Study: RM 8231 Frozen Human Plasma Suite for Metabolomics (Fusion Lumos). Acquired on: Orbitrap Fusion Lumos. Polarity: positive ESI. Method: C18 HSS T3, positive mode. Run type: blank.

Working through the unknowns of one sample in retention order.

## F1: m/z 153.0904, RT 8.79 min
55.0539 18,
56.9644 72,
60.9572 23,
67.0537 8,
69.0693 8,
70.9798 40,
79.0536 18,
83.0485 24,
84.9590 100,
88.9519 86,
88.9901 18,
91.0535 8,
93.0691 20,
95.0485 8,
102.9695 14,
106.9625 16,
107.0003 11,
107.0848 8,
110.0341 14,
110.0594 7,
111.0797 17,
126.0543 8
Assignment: Ion C9H13O2+, likely [M+H]+ of C9H12O2; structure open. Some main peaks are unassigned, so the spectrum may be mixed.

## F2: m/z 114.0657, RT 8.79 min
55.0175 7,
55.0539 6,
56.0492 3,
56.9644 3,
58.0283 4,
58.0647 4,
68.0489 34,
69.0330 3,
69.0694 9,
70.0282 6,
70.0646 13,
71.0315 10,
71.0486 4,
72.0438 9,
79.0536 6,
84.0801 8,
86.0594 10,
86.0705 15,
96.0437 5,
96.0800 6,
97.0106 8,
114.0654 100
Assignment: Ion C4H8N3O+, likely [M+H]+ of C4H7N3O; structure open.

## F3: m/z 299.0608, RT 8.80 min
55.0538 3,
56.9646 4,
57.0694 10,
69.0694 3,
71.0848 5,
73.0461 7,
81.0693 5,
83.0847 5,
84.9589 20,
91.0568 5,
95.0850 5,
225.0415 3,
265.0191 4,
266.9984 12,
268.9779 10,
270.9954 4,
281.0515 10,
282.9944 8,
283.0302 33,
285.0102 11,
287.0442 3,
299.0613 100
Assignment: Low-mass fragments fit 95.0850 C7H11+, 83.0847 C6H11+, 81.0693 C6H9+, 71.0848 C5H11+, 69.0694 C5H9+, 57.0694 C4H9+, 55.0538 C4H7+.

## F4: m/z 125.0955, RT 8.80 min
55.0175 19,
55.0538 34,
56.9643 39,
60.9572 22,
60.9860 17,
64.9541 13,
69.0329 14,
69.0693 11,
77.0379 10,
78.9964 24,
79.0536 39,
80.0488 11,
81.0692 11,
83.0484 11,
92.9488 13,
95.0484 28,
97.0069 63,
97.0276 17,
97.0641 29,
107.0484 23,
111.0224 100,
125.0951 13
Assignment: Ion C8H13O+, likely [M+H]+ of C8H12O; structure open. Some main peaks are unassigned, so the spectrum may be mixed.

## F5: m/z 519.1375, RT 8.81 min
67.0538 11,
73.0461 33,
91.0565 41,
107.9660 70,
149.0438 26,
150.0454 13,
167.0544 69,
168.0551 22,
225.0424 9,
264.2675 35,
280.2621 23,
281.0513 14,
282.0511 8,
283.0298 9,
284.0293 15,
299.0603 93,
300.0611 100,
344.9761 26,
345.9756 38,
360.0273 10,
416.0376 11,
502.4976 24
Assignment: Low-mass fragments fit 67.0538 C5H7+.

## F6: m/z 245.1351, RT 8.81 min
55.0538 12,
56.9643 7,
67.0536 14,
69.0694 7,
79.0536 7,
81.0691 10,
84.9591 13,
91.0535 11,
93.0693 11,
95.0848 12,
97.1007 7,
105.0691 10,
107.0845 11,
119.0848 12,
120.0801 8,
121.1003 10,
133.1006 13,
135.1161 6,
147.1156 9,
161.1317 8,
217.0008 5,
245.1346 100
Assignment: Low-mass fragments fit 161.1317 C12H17+, 147.1156 C11H15+, 135.1161 C10H15+, 133.1006 C10H13+, 121.1003 C9H13+, 120.0801 C8H10N+, 119.0848 C9H11+, 107.0845 C8H11+, 105.0691 C8H9+, 95.0848 C7H11+, 93.0693 C7H9+, 91.0535 C7H7+, 81.0691 C6H9+, 79.0536 C6H7+, 69.0694 C5H9+, 67.0536 C5H7+, 55.0538 C4H7+.

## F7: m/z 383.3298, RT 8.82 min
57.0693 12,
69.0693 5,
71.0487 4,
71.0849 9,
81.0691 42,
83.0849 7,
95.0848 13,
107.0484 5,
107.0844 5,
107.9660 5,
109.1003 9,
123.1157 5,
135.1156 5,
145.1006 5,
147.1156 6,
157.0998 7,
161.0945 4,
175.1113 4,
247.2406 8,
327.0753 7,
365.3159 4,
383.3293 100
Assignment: Tentatively 3,5-cholestadien-7-one, CC(C)CCCC(C)C1CCC2C3C(=O)C=C4C=CCCC4(C)C3CCC12C or a related isomer (C27H42O, [M+H]+). Estimated probability 0.51.
Assigned peaks: 57.0693 C4H9+ | 69.0693 C5H9+ | 71.0487 C4H7O+ | 71.0849 C5H11+ | 81.0691 C6H9+ | 83.0849 C6H11+ | 95.0848 C7H11+ | 107.0484 C7H7O+ | 107.0844 C8H11+ | 109.1003 C8H13+ | 123.1157 C9H15+ | 135.1156 C10H15+ | 145.1006 C11H13+ | 147.1156 C11H15+ | 157.0998 C12H13+ | 161.0945 C11H13O+ | 175.1113 C12H15O+ | 247.2406 C18H31+ | 383.3293 C27H43O+ (precursor)
Candidates for C27H42O [M+H]+, with the chance of each: 3,5-cholestadien-7-one, CC(C)CCCC(C)C1CCC2C3C(=O)C=C4C=CCCC4(C)C3CCC12C: 0.41 | CC(C)CCCC(C)C1CCC2C3=CC=C4CC(=O)CCC4(C)C3CCC21C: 0.20 | CC(C)CCCC(C)C1CCC2C3=CC(=O)C4CC=CCC4(C)C3CCC21C: 0.06 | other: 0.33

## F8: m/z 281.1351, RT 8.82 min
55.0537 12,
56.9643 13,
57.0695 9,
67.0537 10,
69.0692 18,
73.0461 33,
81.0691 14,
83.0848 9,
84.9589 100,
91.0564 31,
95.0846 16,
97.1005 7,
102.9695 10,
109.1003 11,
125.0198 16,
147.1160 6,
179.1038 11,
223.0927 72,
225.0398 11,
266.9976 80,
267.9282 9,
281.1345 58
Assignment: Likely metal adduct ion. Estimated probability 0.96.

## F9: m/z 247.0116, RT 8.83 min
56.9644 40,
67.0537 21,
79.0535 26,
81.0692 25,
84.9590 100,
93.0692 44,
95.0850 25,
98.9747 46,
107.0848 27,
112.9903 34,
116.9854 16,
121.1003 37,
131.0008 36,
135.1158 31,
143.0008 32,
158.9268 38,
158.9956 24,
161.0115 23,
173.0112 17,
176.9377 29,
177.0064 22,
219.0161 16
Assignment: Probably not a sample metabolite as such: calcium adduct ion, CaC7H11O7+. Estimated probability 0.58.

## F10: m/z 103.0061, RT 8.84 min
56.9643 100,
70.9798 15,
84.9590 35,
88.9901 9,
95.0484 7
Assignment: Likely inorganic or metal-containing ion. Estimated probability 0.80.

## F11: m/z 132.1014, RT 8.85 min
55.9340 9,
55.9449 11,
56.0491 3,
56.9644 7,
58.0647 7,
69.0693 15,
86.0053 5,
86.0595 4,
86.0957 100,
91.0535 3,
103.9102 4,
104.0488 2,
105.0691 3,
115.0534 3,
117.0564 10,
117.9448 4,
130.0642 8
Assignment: Tentatively Isoleucine, CCC(C)C(N)C(=O)O or a related isomer (C6H13NO2, [M+H]+). Class: Carboxylic acids and derivatives. Estimated probability 0.53.
Assigned peaks: 58.0647 C3H8N+ | 69.0693 C5H9+ | 86.0957 C5H12N+
Candidates for C6H13NO2 [M+H]+, with the chance of each: Isoleucine, CCC(C)C(N)C(=O)O: 0.53 | Leucine, CC(C)CC(N)C(=O)O: 0.05 | other: 0.42

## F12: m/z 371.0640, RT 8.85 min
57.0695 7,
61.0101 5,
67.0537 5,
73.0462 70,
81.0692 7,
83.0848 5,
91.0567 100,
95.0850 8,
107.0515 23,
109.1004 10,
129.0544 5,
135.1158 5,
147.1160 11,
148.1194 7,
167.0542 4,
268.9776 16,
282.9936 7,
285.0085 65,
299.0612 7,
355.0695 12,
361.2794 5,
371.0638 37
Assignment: Likely siloxane background ion. Estimated probability 0.95.

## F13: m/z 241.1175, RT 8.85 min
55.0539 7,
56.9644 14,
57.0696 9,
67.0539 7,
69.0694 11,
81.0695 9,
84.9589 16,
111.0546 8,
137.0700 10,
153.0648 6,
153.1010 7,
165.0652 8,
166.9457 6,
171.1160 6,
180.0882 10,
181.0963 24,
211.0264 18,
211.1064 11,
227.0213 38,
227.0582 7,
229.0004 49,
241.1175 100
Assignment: Losses from the precursor: CH2O to 211.1064, C2H4O2 to 181.0963. Low-mass fragments fit 171.1160 C13H15+, 153.1010 C8H13N2O+, 153.0648 C7H9N2O2+, 137.0700 C7H9N2O+, 111.0546 C5H7N2O+, 81.0695 C6H9+, 69.0694 C5H9+, 67.0539 C5H7+, 57.0696 C4H9+, 55.0539 C4H7+.

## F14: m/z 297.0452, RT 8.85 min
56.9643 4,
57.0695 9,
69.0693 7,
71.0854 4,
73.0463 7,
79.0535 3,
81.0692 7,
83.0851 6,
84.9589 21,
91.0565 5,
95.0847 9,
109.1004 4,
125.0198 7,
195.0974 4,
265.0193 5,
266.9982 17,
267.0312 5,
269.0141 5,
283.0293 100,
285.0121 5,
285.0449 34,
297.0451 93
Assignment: Tentative formulas, best first: C10H17O6S2+ (64% of fragment height). Low-mass fragments fit 95.0847 C7H11+, 83.0851 C6H11+, 81.0692 C6H9+, 69.0693 C5H9+, 57.0695 C4H9+.

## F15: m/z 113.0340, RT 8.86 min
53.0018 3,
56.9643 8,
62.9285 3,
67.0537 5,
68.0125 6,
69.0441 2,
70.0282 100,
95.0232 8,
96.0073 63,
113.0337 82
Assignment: [M+H]+ of C4H4N2O2; best candidate, uncertain: Uracil, O=c1cc[nH]c(=O)[nH]1. Estimated probability 0.61.
Assigned peaks: 68.0125 C3H2NO+ | 70.0282 C3H4NO+ | 95.0232 C4H3N2O+ | 96.0073 C4H2NO2+ | 113.0337 C4H5N2O2+ (precursor)
Candidates for C4H4N2O2 [M+H]+, with the chance of each: Uracil, O=c1cc[nH]c(=O)[nH]1: 0.61 | other: 0.39

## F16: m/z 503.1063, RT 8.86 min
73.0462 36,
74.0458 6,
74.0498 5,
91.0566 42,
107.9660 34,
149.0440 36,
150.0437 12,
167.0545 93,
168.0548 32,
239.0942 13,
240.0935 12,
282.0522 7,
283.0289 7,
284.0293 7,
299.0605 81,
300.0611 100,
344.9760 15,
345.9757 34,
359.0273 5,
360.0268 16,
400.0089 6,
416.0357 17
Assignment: Likely siloxane background ion. Estimated probability 0.95.

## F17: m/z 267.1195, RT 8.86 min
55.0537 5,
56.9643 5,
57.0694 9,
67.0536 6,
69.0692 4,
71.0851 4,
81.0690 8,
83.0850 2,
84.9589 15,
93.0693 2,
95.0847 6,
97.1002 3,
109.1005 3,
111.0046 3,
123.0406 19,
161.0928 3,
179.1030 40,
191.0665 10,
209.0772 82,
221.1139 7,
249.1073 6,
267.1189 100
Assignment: Ion C12H20NaO5+, likely [M+Na]+ of C12H20O5; structure open. Estimated probability 0.87.
Assigned peaks: 55.0537 C4H7+ | 57.0694 C4H9+ | 67.0536 C5H7+ | 69.0692 C5H9+ | 71.0851 C5H11+ | 81.0690 C6H9+ | 95.0847 C7H11+ | 123.0406 C5H8NaO2+ | 179.1030 C9H16NaO2+ | 191.0665 C9H12NaO3+ | 209.0772 C9H14NaO4+ | 221.1139 C11H18NaO3+ | 249.1073 C12H18NaO4+ | 267.1189 C12H20NaO5+ (precursor)

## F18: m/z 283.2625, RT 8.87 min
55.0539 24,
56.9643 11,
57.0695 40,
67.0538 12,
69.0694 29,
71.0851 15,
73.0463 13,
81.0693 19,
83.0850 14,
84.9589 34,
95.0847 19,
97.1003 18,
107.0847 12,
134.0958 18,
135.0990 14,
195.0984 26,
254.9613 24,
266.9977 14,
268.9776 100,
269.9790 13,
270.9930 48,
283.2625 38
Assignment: Best ion formula, uncertain: C18H35O2+. Another ion of the same compound would help confirm this.

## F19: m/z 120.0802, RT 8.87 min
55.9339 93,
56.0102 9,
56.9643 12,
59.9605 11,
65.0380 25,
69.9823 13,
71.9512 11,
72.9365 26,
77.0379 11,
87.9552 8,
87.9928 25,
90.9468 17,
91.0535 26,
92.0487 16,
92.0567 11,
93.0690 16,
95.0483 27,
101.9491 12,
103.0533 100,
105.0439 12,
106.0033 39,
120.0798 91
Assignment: Ion formula C8H10N+; adduct and structure open.

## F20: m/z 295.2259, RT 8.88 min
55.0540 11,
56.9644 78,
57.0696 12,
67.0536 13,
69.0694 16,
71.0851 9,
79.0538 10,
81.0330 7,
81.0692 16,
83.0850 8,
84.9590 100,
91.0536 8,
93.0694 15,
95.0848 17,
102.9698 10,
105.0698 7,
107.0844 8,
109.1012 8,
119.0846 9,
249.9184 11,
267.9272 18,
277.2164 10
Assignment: Best ion formula, uncertain: C18H31O3+. Some main peaks are unassigned, so the spectrum may be mixed.

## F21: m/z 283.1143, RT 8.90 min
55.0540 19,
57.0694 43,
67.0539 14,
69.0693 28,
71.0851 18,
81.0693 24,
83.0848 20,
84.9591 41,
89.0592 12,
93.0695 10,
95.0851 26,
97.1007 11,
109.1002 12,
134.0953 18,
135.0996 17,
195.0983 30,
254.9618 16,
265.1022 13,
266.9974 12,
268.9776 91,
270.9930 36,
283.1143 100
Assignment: Best ion formula, uncertain: C12H20NaO6+. This spectrum alone may not be enough to confirm it. Estimated probability 0.74.
Assigned peaks: 55.0540 C4H7+ | 57.0694 C4H9+ | 67.0539 C5H7+ | 69.0693 C5H9+ | 71.0851 C5H11+ | 81.0693 C6H9+ | 83.0848 C6H11+ | 89.0592 C4H9O2+ | 93.0695 C7H9+ | 95.0851 C7H11+ | 97.1007 C7H13+ | 109.1002 C8H13+ | 135.0996 C6H15O3+ | 195.0983 C9H16NaO3+ | 265.1022 C12H18NaO5+ | 283.1143 C12H20NaO6+ (precursor)

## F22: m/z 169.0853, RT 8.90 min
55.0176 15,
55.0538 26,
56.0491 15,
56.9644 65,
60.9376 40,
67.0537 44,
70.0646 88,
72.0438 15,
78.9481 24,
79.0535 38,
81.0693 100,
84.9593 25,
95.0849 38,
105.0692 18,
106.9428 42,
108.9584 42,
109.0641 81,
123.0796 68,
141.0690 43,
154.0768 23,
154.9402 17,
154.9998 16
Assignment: Losses from the precursor: CH2O2 to 123.0796, C2H4O2 to 109.0641, CH2O2 + H2O to 105.0692, C2H2O3 to 95.0849. Low-mass fragments fit 123.0796 C8H11O+, 109.0641 C7H9O+, 105.0692 C8H9+, 95.0849 C7H11+, 81.0693 C6H9+, 79.0535 C6H7+, 67.0537 C5H7+, 55.0538 C4H7+, 55.0176 C3H3O+.
